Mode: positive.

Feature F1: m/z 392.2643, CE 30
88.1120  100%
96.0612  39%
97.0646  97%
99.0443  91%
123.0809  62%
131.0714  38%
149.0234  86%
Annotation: Tentative composition C19H38NO7+. The spectrum may be mixed. Observed at 186 s.
Annotated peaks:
  88.1120 C5H14N+
  97.0646 C6H9O+
  99.0443 C5H7O2+
  123.0809 C8H11O+
  149.0234 C8H5O3+

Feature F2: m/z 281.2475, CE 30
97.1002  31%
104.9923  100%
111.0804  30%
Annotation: Tentative composition C18H33O2+. A better scan would help confirm this. The spectrum may be mixed. Observed at 186 s.

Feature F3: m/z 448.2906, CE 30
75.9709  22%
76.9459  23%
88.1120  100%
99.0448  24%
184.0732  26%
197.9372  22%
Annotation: Fragments with one fitting formula: 88.1120 C5H14N+. Formula candidates: C22H42NO8+ (44% of fragment height). The spectrum may be mixed. Observed at 186 s.

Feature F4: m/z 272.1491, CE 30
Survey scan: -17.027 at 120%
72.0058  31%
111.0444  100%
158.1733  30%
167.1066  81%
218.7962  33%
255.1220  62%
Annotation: Tentative composition C13H22NO5+. Observed at 186 s.
Annotated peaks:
  111.0444 C6H7O2+
  167.1066 C10H15O2+
  255.1220 C13H19O5+

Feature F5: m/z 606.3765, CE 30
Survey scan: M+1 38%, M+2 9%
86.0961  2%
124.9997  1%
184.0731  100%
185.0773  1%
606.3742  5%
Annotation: Tentatively the lipid PC 22:2;O (C30H56NO9P, [M+H]+). Observed at 187 s.
Annotated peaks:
  184.0731 C5H15NO4P+
  606.3742 C30H57NO9P+ (precursor)

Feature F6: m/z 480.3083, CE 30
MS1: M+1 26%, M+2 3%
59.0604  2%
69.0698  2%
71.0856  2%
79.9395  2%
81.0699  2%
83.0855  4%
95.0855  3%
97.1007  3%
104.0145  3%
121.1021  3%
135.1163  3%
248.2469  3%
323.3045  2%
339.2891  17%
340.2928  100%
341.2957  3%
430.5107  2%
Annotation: The ion is C23H47NO7P+. Observed at 187 s.

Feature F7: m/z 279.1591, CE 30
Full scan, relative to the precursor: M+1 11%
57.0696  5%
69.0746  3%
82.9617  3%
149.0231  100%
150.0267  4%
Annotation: Ion C16H23O4+, likely [M+H]+ of C16H22O4; structure open. Likely class: Benzene and substituted derivatives. Observed at 187 s.
Candidates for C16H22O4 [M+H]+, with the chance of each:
  0.32 Dibutyl phthalate, CCCCOC(=O)c1ccccc1C(=O)OCCCC
  0.07 Diisobutyl phthalate, CC(C)COC(=O)c1ccccc1C(=O)OCC(C)C
  0.61 not listed
Annotated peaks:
  57.0696 C4H9+
  149.0231 C8H5O3+

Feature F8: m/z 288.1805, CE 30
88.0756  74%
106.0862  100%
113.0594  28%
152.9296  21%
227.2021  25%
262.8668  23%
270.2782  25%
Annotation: The ion is C14H26NO5+. A better scan would help confirm this. The spectrum may be mixed. Observed at 187 s.
Annotated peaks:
  88.0756 C4H10NO+
  106.0862 C4H12NO2+
  113.0594 C6H9O2+

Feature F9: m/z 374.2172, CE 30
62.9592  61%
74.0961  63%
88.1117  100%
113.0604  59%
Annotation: Tentative composition C18H32NO7+. A better scan would help confirm this. The spectrum may be mixed. Observed at 188 s.
Annotated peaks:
  74.0961 C4H12N+
  88.1117 C5H14N+
  113.0604 C6H9O2+

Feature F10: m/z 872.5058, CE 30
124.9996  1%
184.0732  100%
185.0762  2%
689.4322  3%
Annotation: Tentative composition C46H76NNaO11P+. Another ion of the same compound would help confirm this. The spectrum may be mixed. Observed at 188 s.

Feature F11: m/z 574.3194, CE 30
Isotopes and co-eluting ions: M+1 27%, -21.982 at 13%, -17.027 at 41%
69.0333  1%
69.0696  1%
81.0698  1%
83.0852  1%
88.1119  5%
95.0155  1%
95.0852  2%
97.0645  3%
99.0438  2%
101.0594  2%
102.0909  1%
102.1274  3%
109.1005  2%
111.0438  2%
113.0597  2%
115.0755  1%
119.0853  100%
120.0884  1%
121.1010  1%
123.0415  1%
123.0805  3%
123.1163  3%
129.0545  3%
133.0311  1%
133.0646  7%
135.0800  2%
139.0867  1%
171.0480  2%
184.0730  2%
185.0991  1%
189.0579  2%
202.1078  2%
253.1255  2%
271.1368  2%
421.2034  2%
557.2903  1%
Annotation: Fragments with one fitting formula: 119.0853 C9H11+, 88.1119 C5H14N+. Observed at 188 s.

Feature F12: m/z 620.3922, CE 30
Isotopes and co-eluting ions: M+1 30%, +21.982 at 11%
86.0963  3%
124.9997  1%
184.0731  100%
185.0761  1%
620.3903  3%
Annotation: Tentative composition C31H59NO9P+. Observed at 188 s.
Annotated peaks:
  184.0731 C5H15NO4P+
  620.3903 C31H59NO9P+ (precursor)

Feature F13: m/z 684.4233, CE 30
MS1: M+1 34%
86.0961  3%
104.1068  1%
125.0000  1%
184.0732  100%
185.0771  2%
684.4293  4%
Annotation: Formula candidates: C36H63NO9P+ (92% of fragment height). Top candidate: [M+H]+ of C36H62NO9P. Observed at 188 s.

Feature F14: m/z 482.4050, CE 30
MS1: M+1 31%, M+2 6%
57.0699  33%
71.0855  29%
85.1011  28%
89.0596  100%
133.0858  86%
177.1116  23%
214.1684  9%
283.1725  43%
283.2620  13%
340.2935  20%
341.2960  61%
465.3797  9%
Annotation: [M+NH4]+ of C25H52O7; a weak lead is CCCCCCCCCCCCCOCCOCCOCCOCCOCCOCCO or something close to it. Likely class: Organooxygen compounds. Observed at 188 s.
Candidates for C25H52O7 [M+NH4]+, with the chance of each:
  0.30 CCCCCCCCCCCCCOCCOCCOCCOCCOCCOCCO
  0.07 CCCCCCCCCCCC(C)OCCOCCOCCOCCOCCOCCO (in silico)
  0.63 not listed
Annotated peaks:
  57.0699 C4H9+
  71.0855 C5H11+
  85.1011 C6H13+

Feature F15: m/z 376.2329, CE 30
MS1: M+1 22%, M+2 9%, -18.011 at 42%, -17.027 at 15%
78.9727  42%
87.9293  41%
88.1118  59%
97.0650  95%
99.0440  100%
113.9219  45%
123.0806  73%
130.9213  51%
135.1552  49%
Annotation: Tentative composition C18H34NO7+. A better scan would help confirm this. Observed at 188 s.
Annotated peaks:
  88.1118 C5H14N+
  97.0650 C6H9O+
  99.0440 C5H7O2+
  123.0806 C8H11O+

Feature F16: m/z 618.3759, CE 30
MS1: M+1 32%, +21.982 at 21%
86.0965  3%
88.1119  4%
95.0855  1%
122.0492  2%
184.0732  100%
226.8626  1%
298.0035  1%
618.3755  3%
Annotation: Tentative composition C31H57NO9P+. Observed at 189 s.
Annotated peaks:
  184.0732 C5H15NO4P+
  618.3755 C31H57NO9P+ (precursor)

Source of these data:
Organism: Caenorhabditis elegans
Acquired on: Thermo Orbitrap ID-X Tribrid
Time: day 1 adult
Material: whole worms (day 1 adults)
Medium: NGM plates with OP50, 51 mM NaCl
Genotype: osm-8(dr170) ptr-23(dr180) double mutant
Method: positive mode lipidomics, C18
Sample: sample source: C.Elegans tissue
Project: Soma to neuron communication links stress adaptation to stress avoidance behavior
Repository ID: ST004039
